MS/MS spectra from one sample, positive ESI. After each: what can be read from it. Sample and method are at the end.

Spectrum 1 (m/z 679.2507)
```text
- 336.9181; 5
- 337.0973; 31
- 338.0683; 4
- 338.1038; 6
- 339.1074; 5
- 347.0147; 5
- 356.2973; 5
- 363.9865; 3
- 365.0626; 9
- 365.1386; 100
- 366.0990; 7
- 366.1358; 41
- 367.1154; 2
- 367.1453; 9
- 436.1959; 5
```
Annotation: Best ion formula, uncertain: C35H35N8O5S+. This scan alone may not settle the call. Confidence 0.54. RT 1.6 min.
Candidates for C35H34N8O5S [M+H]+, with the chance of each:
[C-]#[N+]C(=Cc1cc2c(s1)-c1ccc(N(C)CCOC(=O)NCc3ccc(COc4nc(N)nc5nc[nH]c45)cc3)cc1C2(C)C)C(=O)OC, p=0.14
COC(=O)C(C#N)=Cc1cc2c(s1)-c1ccc(N(C)CCOC(=O)NCc3ccc(COc4nc(N)nc5nc[nH]c45)cc3)cc1C2(C)C, p=0.07
none of these, p=0.79

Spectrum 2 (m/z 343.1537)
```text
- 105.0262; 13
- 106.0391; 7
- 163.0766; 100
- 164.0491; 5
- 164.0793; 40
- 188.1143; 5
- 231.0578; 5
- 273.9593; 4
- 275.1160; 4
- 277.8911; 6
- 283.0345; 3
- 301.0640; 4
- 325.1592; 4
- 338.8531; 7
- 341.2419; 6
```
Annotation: Tentatively Di(propylene glycol) dibenzoate, CC(COCC(C)OC(=O)c1ccccc1)OC(=O)c1ccccc1 (C20H22O5, [M+H]+). This scan alone may not settle the call. Confidence 0.56. RT 1.0 min.
Peak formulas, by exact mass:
163.0766: C10H11O2+ (C10H12O3 lost)
Candidates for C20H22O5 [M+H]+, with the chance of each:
Di(propylene glycol) dibenzoate, CC(COCC(C)OC(=O)c1ccccc1)OC(=O)c1ccccc1, p=0.56
2-(2-benzoyloxypropoxy)propyl benzoate, CC(COC(=O)c1ccccc1)OCC(C)OC(=O)c1ccccc1, p=0.08
3-(3-benzoyloxypropoxy)propyl benzoate, O=C(OCCCOCCCOC(=O)c1ccccc1)c1ccccc1, p=0.05
none of these, p=0.31

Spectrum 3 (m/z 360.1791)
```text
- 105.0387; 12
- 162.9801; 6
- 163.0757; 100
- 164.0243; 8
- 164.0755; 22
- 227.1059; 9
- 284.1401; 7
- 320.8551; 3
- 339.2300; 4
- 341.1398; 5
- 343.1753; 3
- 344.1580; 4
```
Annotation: Likely Di(propylene glycol) dibenzoate, CC(COCC(C)OC(=O)c1ccccc1)OC(=O)c1ccccc1 or a close isomer (C20H22O5, [M+NH4]+). Confidence 0.73. RT 1.0 min.
Peak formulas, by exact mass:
227.1059: C15H15O2+ (C5H11NO3 lost)
163.0757: C10H11O2+ (C10H15NO3 lost)
Candidates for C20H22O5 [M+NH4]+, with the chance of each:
Di(propylene glycol) dibenzoate, CC(COCC(C)OC(=O)c1ccccc1)OC(=O)c1ccccc1, p=0.48
2-(2-benzoyloxypropoxy)propyl benzoate, CC(COC(=O)c1ccccc1)OCC(C)OC(=O)c1ccccc1, p=0.19
2-(1-benzoyloxypropan-2-yloxy)propyl benzoate, CC(COC(=O)c1ccccc1)OC(C)COC(=O)c1ccccc1, p=0.09
3-(3-benzoyloxypropoxy)propyl benzoate, O=C(OCCCOCCCOC(=O)c1ccccc1)c1ccccc1, p=0.06
none of these, p=0.18

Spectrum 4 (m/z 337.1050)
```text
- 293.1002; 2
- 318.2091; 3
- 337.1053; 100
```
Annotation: Best ion formula, uncertain: C18H18NaO5+. Another ion of the same compound would help confirm this. RT 1.2 min.

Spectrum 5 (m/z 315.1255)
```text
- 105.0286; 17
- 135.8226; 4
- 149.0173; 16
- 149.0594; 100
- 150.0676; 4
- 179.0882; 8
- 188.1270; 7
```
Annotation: [M+H]+ of C18H18O5, probably Diethylene glycol dibenzoate, O=C(OCCOCCOC(=O)c1ccccc1)c1ccccc1. Confidence 0.81. RT 1.5 min.
Peak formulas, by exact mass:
149.0594: C9H9O2+ (piece *CCOC(=O)c1ccccc1)
Candidates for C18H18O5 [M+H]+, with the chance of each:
Diethylene glycol dibenzoate, O=C(OCCOCCOC(=O)c1ccccc1)c1ccccc1, p=0.81
none of these, p=0.19

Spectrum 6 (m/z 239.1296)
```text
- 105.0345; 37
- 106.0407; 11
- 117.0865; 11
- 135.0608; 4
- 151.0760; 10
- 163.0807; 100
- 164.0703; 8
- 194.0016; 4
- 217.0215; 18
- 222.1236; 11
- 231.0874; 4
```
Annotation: Ion formula C13H19O4+; adduct and structure open. This scan alone may not settle the call. Some main peaks are unassigned, so the spectrum may be mixed. RT 1.0 min.

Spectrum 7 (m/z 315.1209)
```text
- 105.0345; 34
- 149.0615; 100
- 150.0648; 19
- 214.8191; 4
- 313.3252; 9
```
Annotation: [M+H]+ of C18H18O5, probably Diethylene glycol dibenzoate, O=C(OCCOCCOC(=O)c1ccccc1)c1ccccc1. Confidence 0.84. RT 1.5 min.
Peak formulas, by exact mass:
149.0615: C9H9O2+ (piece *CCOC(=O)c1ccccc1)
105.0345: C7H5O+ benzoyl
Candidates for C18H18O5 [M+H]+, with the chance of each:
Diethylene glycol dibenzoate, O=C(OCCOCCOC(=O)c1ccccc1)c1ccccc1, p=0.84
none of these, p=0.16

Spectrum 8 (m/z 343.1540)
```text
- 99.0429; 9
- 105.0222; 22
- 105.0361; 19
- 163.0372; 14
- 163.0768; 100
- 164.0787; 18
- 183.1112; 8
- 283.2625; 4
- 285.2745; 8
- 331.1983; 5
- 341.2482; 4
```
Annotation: [M+H]+ of C20H22O5, probably Di(propylene glycol) dibenzoate, CC(COCC(C)OC(=O)c1ccccc1)OC(=O)c1ccccc1. This scan alone may not settle the call. Confidence 0.76. RT 1.6 min.
Peak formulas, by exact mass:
163.0768: C10H11O2+ (piece *CC(C)OC(=O)c1ccccc1)
99.0429: C5H7O2+
Candidates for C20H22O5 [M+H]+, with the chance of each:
Di(propylene glycol) dibenzoate, CC(COCC(C)OC(=O)c1ccccc1)OC(=O)c1ccccc1, p=0.76
none of these, p=0.24

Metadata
Sample origin: Homo sapiens
Acquired on: maXis
Sample metadata: treatment: decomposition of donor body outdoors; clinical group: deceased; method: reverse phase C18, positive ESI, maXis II; material: skin swab; extract: 80% methanol
Data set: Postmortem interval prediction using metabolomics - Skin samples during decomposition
